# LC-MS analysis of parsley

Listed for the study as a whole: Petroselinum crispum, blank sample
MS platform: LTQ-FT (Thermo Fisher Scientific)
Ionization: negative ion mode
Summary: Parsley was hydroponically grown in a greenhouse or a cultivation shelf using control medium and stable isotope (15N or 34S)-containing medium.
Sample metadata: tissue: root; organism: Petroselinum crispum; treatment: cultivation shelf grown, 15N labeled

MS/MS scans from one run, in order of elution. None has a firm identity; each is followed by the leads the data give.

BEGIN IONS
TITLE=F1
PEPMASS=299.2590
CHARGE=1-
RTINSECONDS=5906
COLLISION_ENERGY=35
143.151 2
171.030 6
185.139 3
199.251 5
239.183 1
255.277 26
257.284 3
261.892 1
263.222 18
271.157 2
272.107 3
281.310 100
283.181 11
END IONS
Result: Best ion formula, uncertain: C18H35O3-. Much of the strong signal is not assigned to this ion.

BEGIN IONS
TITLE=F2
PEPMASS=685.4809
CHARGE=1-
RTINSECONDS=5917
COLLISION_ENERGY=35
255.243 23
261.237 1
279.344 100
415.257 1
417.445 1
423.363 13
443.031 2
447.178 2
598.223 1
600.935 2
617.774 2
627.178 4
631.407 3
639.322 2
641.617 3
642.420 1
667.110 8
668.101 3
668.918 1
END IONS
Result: Ion formula C38H70O8P-; adduct and structure open. A better scan would help confirm this. Much of the strong signal is not assigned to this ion.

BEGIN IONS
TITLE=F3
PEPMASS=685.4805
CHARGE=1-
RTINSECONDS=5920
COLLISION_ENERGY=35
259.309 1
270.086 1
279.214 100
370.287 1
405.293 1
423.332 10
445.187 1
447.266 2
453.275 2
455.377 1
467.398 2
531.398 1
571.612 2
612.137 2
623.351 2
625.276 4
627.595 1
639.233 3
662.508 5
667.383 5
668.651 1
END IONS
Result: Best ion formula, uncertain: C38H70O8P-. A better scan would help confirm this.

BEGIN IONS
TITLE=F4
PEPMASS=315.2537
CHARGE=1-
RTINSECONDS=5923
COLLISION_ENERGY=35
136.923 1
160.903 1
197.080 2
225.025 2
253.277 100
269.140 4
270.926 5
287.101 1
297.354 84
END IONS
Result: Best ion formula, uncertain: C18H35O4-. Much of the strong signal is not assigned to this ion.

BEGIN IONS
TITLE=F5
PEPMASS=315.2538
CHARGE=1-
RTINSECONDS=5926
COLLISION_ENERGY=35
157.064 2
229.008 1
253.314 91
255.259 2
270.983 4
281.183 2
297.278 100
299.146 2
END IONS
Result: Best ion formula, uncertain: C18H35O4-. Much of the strong signal is not assigned to this ion.

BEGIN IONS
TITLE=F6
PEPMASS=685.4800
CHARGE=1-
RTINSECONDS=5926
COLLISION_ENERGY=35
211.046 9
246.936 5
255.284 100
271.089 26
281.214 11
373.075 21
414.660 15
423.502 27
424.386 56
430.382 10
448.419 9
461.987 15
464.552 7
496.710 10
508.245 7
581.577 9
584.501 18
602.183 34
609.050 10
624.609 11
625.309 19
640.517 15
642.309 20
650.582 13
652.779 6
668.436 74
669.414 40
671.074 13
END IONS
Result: Best ion formula, uncertain: C38H70O8P-. A better scan would help confirm this. Much of the strong signal is not assigned to this ion.

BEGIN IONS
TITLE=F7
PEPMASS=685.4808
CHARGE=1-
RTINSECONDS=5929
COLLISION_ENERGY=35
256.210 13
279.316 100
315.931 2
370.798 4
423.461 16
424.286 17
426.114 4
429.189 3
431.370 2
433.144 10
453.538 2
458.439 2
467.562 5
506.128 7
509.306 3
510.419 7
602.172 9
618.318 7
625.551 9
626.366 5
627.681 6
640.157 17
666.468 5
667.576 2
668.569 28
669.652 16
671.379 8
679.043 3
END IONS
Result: Best ion formula, uncertain: C38H70O8P-. A better scan would help confirm this. Much of the strong signal is not assigned to this ion.

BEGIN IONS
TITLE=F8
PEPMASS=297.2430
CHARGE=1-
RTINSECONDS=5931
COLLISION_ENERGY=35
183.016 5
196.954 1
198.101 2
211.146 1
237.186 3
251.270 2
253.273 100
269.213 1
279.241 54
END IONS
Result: Best ion formula, uncertain: C18H33O3-. Much of the strong signal is not assigned to this ion.

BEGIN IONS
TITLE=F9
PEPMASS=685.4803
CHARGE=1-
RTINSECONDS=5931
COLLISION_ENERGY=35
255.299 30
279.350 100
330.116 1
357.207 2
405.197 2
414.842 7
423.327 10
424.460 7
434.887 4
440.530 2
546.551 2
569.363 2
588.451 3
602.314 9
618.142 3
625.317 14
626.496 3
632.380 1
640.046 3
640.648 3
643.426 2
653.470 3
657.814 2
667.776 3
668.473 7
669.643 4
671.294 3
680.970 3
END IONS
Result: Best ion formula, uncertain: C38H70O8P-. A better scan would help confirm this. Much of the strong signal is not assigned to this ion.

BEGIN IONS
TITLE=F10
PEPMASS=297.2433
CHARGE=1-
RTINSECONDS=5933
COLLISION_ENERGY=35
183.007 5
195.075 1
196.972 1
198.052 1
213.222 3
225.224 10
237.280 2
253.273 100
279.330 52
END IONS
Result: Best ion formula, uncertain: C18H33O3-. A better scan would help confirm this. Much of the strong signal is not assigned to this ion.

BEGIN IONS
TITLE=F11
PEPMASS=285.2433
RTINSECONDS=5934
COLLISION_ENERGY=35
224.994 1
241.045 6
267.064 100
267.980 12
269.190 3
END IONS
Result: Best ion formula, uncertain: C17H33O3-. Much of the strong signal is not assigned to this ion.

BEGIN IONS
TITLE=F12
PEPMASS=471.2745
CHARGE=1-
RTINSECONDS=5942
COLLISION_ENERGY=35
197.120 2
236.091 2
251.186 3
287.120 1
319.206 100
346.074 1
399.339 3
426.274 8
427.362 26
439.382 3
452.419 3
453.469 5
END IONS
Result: Tentative formulas, best first: C21H44O9P- (score 0.14, explains 49%).

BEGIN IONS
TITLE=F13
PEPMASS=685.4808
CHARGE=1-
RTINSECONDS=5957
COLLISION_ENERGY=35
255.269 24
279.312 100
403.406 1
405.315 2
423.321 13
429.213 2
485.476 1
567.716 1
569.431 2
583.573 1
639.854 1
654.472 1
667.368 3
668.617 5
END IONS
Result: Best ion formula, uncertain: C38H70O8P-. A better scan would help confirm this. Much of the strong signal is not assigned to this ion.

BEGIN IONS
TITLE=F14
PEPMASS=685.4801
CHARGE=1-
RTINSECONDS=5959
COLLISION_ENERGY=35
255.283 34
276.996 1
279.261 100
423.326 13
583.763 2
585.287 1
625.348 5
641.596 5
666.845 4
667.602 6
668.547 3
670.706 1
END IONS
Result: Best ion formula, uncertain: C38H70O8P-. A better scan would help confirm this. Much of the strong signal is not assigned to this ion.

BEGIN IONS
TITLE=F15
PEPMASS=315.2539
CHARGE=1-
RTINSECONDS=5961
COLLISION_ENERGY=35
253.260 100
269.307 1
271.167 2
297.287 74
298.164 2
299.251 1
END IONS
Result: Best ion formula, uncertain: C18H35O4-. Much of the strong signal is not assigned to this ion.

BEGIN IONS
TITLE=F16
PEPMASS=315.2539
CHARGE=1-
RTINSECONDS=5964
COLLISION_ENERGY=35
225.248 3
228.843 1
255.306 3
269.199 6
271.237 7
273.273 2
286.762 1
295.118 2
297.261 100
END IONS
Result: Best ion formula, uncertain: C18H35O4-. Much of the strong signal is not assigned to this ion.

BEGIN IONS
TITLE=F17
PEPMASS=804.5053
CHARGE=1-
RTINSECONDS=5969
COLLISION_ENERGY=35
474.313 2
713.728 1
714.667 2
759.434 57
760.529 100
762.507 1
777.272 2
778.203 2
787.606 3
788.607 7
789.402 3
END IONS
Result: Best ion formula, uncertain: C41H75NO12P-. This ion alone may not settle the call.

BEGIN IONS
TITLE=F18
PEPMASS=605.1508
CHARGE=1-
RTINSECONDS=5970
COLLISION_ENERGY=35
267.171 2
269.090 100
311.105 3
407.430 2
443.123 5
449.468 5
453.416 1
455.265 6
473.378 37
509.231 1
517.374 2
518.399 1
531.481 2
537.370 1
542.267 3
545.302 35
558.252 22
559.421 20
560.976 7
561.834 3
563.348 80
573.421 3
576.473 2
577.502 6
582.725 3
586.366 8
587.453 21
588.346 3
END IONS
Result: Best ion formula, uncertain: C28H29O15-. A better scan would help confirm this. Much of the strong signal is not assigned to this ion.

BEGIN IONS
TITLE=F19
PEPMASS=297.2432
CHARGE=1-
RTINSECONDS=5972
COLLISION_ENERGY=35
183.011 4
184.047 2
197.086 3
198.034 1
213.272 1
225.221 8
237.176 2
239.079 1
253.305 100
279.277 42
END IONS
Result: Best ion formula, uncertain: C18H33O3-. Much of the strong signal is not assigned to this ion.
